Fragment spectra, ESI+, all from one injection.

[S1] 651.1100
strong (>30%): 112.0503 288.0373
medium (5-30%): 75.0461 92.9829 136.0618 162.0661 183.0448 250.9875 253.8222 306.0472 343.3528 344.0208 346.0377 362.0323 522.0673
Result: Low-mass fragments fit 136.0618 C5H6N5+, 112.0503 C4H6N3O+. Elutes at 0.3 min.

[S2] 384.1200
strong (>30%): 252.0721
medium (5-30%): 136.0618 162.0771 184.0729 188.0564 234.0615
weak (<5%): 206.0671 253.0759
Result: Low-mass fragments fit 162.0771 C7H8N5+, 136.0618 C5H6N5+. Elutes at 0.5 min.

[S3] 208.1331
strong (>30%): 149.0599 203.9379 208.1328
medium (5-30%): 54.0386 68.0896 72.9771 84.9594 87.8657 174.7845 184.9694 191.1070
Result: Composition C12H18NO2+; not identified further. A better scan would help confirm this. Elutes at 3.1 min.

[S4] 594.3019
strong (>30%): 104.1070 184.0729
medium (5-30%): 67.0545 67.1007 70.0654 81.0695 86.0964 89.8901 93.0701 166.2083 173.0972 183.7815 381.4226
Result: Low-mass fragments fit 104.1070 C5H14NO+, 93.0701 C7H9+, 86.0964 C5H12N+, 81.0695 C6H9+, 70.0654 C4H8N+, 67.0545 C5H7+. Tentative formulas, best first: C32H45NNaO8+ 0.43. Elutes at 4.2 min.

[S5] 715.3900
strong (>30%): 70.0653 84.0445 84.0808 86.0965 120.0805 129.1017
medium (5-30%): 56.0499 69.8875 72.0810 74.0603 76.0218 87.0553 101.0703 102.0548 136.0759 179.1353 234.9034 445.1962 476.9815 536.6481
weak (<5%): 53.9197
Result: Low-mass fragments fit 136.0759 C8H10NO+, 120.0805 C8H10N+, 102.0548 C4H8NO2+, 101.0703 C4H9N2O+, 87.0553 C3H7N2O+, 86.0965 C5H12N+, 84.0808 C5H10N+, 84.0445 C4H6NO+, 74.0603 C3H8NO+, 72.0810 C4H10N+, 70.0653 C4H8N+, 56.0499 C3H6N+. Elutes at 4.4 min.

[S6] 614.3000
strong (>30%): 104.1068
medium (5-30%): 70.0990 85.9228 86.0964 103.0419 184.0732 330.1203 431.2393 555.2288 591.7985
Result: Losses from the precursor: C3H9N to 555.2288. Low-mass fragments fit 104.1068 C5H14NO+, 86.0964 C5H12N+. Elutes at 4.6 min.

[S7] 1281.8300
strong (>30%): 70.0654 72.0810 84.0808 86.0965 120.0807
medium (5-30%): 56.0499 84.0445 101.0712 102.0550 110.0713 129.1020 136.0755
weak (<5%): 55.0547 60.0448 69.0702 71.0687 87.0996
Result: Low-mass fragments fit 136.0755 C8H10NO+, 129.1020 C6H13N2O+, 120.0807 C8H10N+, 110.0713 C5H8N3+, 102.0550 C4H8NO2+, 101.0712 C4H9N2O+, 86.0965 C5H12N+, 84.0808 C5H10N+, 84.0445 C4H6NO+, 72.0810 C4H10N+, 70.0654 C4H8N+, 56.0499 C3H6N+. Elutes at 4.6 min.

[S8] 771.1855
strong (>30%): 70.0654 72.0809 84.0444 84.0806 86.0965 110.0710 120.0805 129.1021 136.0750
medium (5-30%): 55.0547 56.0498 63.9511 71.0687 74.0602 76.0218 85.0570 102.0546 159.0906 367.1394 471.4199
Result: Low-mass fragments fit 129.1021 C6H13N2O+, 120.0805 C8H10N+, 110.0710 C5H8N3+, 102.0546 C4H8NO2+, 86.0965 C5H12N+, 84.0806 C5H10N+, 84.0444 C4H6NO+, 74.0602 C3H8NO+, 72.0809 C4H10N+, 70.0654 C4H8N+, 56.0498 C3H6N+, 55.0547 C4H7+. Elutes at 4.6 min.

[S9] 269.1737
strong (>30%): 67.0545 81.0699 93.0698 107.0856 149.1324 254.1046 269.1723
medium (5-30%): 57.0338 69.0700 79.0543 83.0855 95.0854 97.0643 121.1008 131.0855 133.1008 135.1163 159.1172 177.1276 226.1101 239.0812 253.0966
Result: Composition C15H25O4+; not identified further. Elutes at 4.7 min.
Fragment ions: 269.1723 C15H25O4+ (precursor); 177.1276 C12H17O+; 159.1172 C12H15+; 149.1324 C11H17+; 135.1163 C10H15+; 133.1008 C10H13+; 131.0855 C10H11+; 121.1008 C9H13+; 107.0856 C8H11+; 97.0643 C6H9O+; 95.0854 C7H11+; 93.0698 C7H9+; 83.0855 C6H11+; 81.0699 C6H9+; 79.0543 C6H7+; 69.0700 C5H9+; 67.0545 C5H7+; 57.0338 C3H5O+

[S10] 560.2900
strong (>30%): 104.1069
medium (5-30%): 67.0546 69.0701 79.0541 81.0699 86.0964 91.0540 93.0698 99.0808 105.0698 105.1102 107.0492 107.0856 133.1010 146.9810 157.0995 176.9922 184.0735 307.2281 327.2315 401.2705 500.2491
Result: Low-mass fragments fit 133.1010 C10H13+, 107.0856 C8H11+, 107.0492 C7H7O+, 105.0698 C8H9+, 104.1069 C5H14NO+, 99.0808 C6H11O+, 93.0698 C7H9+, 91.0540 C7H7+, 86.0964 C5H12N+, 81.0699 C6H9+, 79.0541 C6H7+, 69.0701 C5H9+, 67.0546 C5H7+. Elutes at 4.7 min.

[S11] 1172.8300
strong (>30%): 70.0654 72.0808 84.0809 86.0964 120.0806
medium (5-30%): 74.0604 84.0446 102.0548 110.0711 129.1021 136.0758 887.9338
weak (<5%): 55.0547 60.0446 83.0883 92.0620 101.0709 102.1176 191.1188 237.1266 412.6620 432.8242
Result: Low-mass fragments fit 136.0758 C8H10NO+, 129.1021 C6H13N2O+, 120.0806 C8H10N+, 110.0711 C5H8N3+, 102.0548 C4H8NO2+, 86.0964 C5H12N+, 84.0809 C5H10N+, 84.0446 C4H6NO+, 74.0604 C3H8NO+, 72.0808 C4H10N+, 70.0654 C4H8N+. Elutes at 4.8 min.

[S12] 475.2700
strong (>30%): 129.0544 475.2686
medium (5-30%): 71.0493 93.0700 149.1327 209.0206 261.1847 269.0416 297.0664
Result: Low-mass fragments fit 149.1327 C11H17+, 129.0544 C6H9O3+, 93.0700 C7H9+, 71.0493 C4H7O+. Elutes at 5.1 min.

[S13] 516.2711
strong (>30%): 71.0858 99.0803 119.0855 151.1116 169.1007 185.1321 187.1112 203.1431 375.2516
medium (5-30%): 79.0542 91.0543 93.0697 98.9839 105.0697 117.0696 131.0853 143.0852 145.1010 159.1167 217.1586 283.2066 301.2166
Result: Tentatively the lipid LPE 20:5;O (C25H42NO8P, [M+H]+). Elutes at 5.1 min.
Fragment ions: 375.2516 C23H35O4+; 301.2166 C20H29O2+; 217.1586 C15H21O+; 203.1431 C14H19O+; 187.1112 C13H15O+; 185.1321 C14H17+; 169.1007 C13H13+; 159.1167 C12H15+; 151.1116 C10H15O+; 145.1010 C11H13+; 143.0852 C11H11+; 131.0853 C10H11+; 119.0855 C9H11+; 117.0696 C9H9+; 105.0697 C8H9+; 99.0803 C6H11O+; 98.9839 H4O4P+; 93.0697 C7H9+; 91.0543 C7H7+; 79.0542 C6H7+; 71.0858 C5H11+

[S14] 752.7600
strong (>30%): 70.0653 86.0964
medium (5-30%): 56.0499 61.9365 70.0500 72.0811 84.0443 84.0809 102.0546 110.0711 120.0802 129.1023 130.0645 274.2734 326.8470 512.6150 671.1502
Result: Low-mass fragments fit 130.0645 C9H8N+, 129.1023 C6H13N2O+, 120.0802 C8H10N+, 110.0711 C5H8N3+, 102.0546 C4H8NO2+, 86.0964 C5H12N+, 84.0809 C5H10N+, 84.0443 C4H6NO+, 72.0811 C4H10N+, 70.0653 C4H8N+, 56.0499 C3H6N+. Tentative formulas, best first: C52H98NO+ 0.24. Elutes at 5.2 min.

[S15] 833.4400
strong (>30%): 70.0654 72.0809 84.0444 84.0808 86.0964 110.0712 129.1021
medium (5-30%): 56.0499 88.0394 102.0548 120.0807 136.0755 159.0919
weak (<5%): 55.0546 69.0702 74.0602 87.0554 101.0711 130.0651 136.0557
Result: Low-mass fragments fit 159.0919 C10H11N2+, 136.0755 C8H10NO+, 129.1021 C6H13N2O+, 120.0807 C8H10N+, 110.0712 C5H8N3+, 102.0548 C4H8NO2+, 88.0394 C3H6NO2+, 86.0964 C5H12N+, 84.0808 C5H10N+, 84.0444 C4H6NO+, 72.0809 C4H10N+, 70.0654 C4H8N+, 56.0499 C3H6N+. Elutes at 5.2 min.

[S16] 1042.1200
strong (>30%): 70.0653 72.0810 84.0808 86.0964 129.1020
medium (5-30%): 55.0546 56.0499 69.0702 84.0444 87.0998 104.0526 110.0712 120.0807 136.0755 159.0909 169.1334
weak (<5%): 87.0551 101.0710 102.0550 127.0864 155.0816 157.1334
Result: Low-mass fragments fit 169.1334 C9H17N2O+, 159.0909 C10H11N2+, 136.0755 C8H10NO+, 129.1020 C6H13N2O+, 120.0807 C8H10N+, 110.0712 C5H8N3+, 86.0964 C5H12N+, 84.0808 C5H10N+, 84.0444 C4H6NO+, 72.0810 C4H10N+, 70.0653 C4H8N+, 69.0702 C5H9+, 56.0499 C3H6N+, 55.0546 C4H7+. Elutes at 5.4 min.

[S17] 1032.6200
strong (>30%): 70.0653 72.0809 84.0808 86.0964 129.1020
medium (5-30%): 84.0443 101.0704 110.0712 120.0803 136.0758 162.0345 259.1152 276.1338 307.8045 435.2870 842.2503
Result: Low-mass fragments fit 136.0758 C8H10NO+, 129.1020 C6H13N2O+, 120.0803 C8H10N+, 110.0712 C5H8N3+, 101.0704 C4H9N2O+, 86.0964 C5H12N+, 84.0808 C5H10N+, 84.0443 C4H6NO+, 72.0809 C4H10N+, 70.0653 C4H8N+. Elutes at 5.4 min.

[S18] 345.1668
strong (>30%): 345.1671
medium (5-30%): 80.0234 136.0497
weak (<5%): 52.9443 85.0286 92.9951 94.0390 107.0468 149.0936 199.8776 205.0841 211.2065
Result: Likely formula C18H26O5 ([M+Na]+, ion C18H26NaO5+). A better scan would help confirm this. Elutes at 5.5 min.
Fragment ions: 345.1671 C18H26NaO5+ (precursor); 205.0841 C10H14NaO3+; 149.0936 C8H14NaO+; 107.0468 C5H8NaO+; 92.9951 C3H2NaO2+; 85.0286 C4H5O2+

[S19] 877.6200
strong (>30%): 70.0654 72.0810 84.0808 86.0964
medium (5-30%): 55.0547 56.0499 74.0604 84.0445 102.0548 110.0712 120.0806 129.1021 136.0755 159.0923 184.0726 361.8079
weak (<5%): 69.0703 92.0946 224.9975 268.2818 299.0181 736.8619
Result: Low-mass fragments fit 136.0755 C8H10NO+, 129.1021 C6H13N2O+, 120.0806 C8H10N+, 110.0712 C5H8N3+, 102.0548 C4H8NO2+, 86.0964 C5H12N+, 84.0808 C5H10N+, 84.0445 C4H6NO+, 74.0604 C3H8NO+, 72.0810 C4H10N+, 70.0654 C4H8N+, 56.0499 C3H6N+, 55.0547 C4H7+. Elutes at 5.5 min.

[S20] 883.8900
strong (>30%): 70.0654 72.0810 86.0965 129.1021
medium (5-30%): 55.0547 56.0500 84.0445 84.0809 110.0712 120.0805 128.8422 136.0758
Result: Low-mass fragments fit 136.0758 C8H10NO+, 129.1021 C6H13N2O+, 120.0805 C8H10N+, 110.0712 C5H8N3+, 86.0965 C5H12N+, 84.0809 C5H10N+, 84.0445 C4H6NO+, 72.0810 C4H10N+, 70.0654 C4H8N+, 56.0500 C3H6N+, 55.0547 C4H7+. Elutes at 5.5 min.

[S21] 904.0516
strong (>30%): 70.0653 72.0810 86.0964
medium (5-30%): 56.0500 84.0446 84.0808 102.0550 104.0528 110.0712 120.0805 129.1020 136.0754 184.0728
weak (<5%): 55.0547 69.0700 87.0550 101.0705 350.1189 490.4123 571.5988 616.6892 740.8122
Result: Low-mass fragments fit 136.0754 C8H10NO+, 129.1020 C6H13N2O+, 120.0805 C8H10N+, 110.0712 C5H8N3+, 102.0550 C4H8NO2+, 86.0964 C5H12N+, 84.0808 C5H10N+, 84.0446 C4H6NO+, 72.0810 C4H10N+, 70.0653 C4H8N+, 56.0500 C3H6N+. Elutes at 5.5 min.

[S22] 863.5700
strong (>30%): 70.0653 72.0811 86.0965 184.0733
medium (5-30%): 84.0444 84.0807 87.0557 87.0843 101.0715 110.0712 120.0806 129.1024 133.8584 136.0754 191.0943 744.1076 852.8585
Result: Low-mass fragments fit 136.0754 C8H10NO+, 129.1024 C6H13N2O+, 120.0806 C8H10N+, 110.0712 C5H8N3+, 87.0557 C3H7N2O+, 86.0965 C5H12N+, 84.0807 C5H10N+, 84.0444 C4H6NO+, 72.0811 C4H10N+, 70.0653 C4H8N+. Elutes at 5.5 min.

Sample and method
Species: Mus musculus
Acquired on: Q Exactive
Preparation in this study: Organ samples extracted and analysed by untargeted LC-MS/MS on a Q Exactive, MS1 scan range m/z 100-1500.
Sex: female
Title: ABX 3D Mouse Plates 22-28
